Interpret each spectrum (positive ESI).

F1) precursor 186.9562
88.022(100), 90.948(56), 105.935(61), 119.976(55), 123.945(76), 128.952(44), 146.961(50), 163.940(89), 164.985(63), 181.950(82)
Reads as inorganic or metal-containing ion. tR 289 s.

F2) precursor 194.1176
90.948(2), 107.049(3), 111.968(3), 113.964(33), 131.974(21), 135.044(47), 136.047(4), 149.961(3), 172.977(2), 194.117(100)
Best ion formula, uncertain: C11H16NO2+. tR 293 s.

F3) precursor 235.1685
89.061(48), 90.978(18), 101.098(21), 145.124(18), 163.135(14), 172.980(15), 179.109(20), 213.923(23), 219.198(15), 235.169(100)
Best ion formula, uncertain: C15H23O2+. This scan alone may not settle the call. tR 302 s.

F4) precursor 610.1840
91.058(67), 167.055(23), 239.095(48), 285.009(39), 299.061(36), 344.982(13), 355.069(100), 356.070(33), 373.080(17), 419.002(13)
Reads as siloxane background ion. tR 292 s.

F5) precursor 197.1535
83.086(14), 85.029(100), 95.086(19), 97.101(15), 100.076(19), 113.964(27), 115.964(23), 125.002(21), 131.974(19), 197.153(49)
The ion is C12H21O2+. tR 298 s.

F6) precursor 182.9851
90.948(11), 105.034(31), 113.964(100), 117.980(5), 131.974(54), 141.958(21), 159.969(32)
Reads as inorganic or metal-containing ion. tR 300 s.

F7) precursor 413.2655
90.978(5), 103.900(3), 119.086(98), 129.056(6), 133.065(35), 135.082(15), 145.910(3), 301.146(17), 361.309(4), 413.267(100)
Ion C24H38NaO4+, likely [M+Na]+ of C24H38O4; structure open. Likely class: Benzene and substituted derivatives. This scan alone may not settle the call. tR 291 s.
Candidates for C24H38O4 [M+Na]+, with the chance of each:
  Bis(2-ethylhexyl) terephthalate, CCCCC(CC)COC(=O)c1ccc(C(=O)OCC(CC)CCCC)cc1 0.30
  dioctyl benzene-1,4-dicarboxylate, CCCCCCCCOC(=O)c1ccc(C(=O)OCCCCCCCC)cc1 0.13
  bis(2-ethylhexyl) benzene-1,3-dicarboxylate, CCCCC(CC)COC(=O)c1cccc(C(=O)OCC(CC)CCCC)c1 0.04
  none of these 0.53
Peaks:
  m/z 119.086 C9H11+
  m/z 129.056 C6H9O3+
  m/z 133.065 C9H9O+
  m/z 413.267 precursor

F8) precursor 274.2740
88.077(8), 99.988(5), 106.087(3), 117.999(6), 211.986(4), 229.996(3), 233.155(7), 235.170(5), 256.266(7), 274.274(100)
Best ion formula, uncertain: C16H36NO2+. tR 302 s.

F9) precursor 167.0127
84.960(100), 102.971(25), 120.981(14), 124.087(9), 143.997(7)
Reads as inorganic or metal-containing ion. tR 290 s.

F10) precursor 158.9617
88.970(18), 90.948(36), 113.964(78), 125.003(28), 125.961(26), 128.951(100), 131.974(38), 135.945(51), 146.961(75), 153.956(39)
Reads as inorganic or metal-containing ion. tR 298 s.

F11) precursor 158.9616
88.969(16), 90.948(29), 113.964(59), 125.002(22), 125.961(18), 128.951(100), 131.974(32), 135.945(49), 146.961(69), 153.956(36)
Reads as inorganic or metal-containing ion. tR 292 s.

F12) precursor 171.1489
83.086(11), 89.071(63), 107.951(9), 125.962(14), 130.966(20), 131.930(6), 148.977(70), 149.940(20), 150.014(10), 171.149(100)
The ion is C9H19N2O+. This scan alone may not settle the call. tR 296 s.

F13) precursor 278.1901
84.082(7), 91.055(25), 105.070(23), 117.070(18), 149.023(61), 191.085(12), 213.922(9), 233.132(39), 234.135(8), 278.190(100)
The ion is C20H24N+. tR 298 s.
Peaks:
  m/z 91.055 C7H7+
  m/z 105.070 C8H9+
  m/z 117.070 C9H9+
  m/z 191.085 C15H11+ (loss of C5H13N)
  m/z 233.132 C18H17+ (loss of C2H7N)
  m/z 278.190 precursor

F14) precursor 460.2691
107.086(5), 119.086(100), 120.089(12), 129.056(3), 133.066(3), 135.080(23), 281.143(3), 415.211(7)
Best ion formula, uncertain: C26H38NO6+. This scan alone may not settle the call. tR 301 s.
Peaks:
  m/z 107.086 C8H11+
  m/z 119.086 C9H11+
  m/z 135.080 C9H11O+

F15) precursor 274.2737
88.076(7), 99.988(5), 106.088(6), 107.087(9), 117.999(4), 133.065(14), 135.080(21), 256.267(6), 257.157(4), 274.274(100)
Best ion formula, uncertain: C16H36NO2+. This scan alone may not settle the call. tR 293 s.

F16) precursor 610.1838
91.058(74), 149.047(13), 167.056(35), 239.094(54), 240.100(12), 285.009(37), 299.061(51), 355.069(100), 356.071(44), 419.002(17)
Reads as siloxane background ion. tR 287 s.

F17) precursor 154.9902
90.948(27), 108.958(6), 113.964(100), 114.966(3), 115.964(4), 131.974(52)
Reads as inorganic or metal-containing ion. tR 302 s.

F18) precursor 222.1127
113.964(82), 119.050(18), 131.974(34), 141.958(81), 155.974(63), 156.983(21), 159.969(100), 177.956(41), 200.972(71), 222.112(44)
Best ion formula, uncertain: C12H16NO3+. This scan alone may not settle the call. Much of the strong signal is not assigned to this ion. tR 288 s.

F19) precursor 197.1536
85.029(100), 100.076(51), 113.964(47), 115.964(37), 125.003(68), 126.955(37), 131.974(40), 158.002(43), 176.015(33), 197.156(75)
Low-mass fragments fit 85.029 C4H5O2+. tR 289 s.

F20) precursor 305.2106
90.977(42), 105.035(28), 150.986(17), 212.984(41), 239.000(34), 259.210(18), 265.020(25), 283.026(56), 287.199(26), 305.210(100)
Best ion formula, uncertain: C19H29O3+. Much of the strong signal is not assigned to this ion. tR 304 s.

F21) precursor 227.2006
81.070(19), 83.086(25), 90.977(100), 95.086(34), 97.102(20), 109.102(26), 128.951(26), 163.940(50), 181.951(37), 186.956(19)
Ion C14H27O2+, likely [M+H]+ of C14H26O2; structure open. Much of the strong signal is not assigned to this ion. tR 291 s.

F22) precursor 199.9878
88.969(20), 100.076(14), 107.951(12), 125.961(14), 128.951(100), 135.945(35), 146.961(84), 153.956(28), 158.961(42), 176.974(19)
Reads as inorganic or metal-containing ion. tR 291 s.

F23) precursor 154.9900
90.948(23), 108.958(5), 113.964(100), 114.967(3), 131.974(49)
Reads as inorganic or metal-containing ion. tR 297 s.

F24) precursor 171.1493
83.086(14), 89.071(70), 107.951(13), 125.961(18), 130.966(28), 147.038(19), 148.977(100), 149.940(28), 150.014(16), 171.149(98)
The ion is C9H19N2O+. This scan alone may not settle the call. Much of the strong signal is not assigned to this ion. tR 290 s.

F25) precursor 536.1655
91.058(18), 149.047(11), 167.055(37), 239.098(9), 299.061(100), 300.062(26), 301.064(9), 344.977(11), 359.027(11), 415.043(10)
Reads as siloxane background ion. tR 303 s.

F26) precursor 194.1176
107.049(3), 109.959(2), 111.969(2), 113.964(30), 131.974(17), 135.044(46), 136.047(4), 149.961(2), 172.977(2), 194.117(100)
Best ion formula, uncertain: C11H16NO2+. tR 287 s.

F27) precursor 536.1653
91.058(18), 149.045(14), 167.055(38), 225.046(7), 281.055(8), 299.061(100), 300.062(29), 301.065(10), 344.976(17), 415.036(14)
Reads as siloxane background ion. tR 291 s.

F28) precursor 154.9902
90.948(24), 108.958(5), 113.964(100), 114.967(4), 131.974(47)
Reads as inorganic or metal-containing ion. tR 289 s.

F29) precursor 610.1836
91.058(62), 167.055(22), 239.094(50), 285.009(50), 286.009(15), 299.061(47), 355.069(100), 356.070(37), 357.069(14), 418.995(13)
Reads as siloxane background ion. tR 299 s.

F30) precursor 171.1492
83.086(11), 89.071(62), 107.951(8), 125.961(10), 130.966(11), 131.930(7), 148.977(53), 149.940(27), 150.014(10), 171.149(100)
The ion is C9H19N2O+. This scan alone may not settle the call. tR 302 s.

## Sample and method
Listed for the study as a whole: Homo sapiens, environmental samples
Mass spectrometer: Orbitrap (Q-Exactive)
Preparation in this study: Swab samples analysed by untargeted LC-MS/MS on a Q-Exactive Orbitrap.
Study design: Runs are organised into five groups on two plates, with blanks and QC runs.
Sample metadata: material: swab
MassIVE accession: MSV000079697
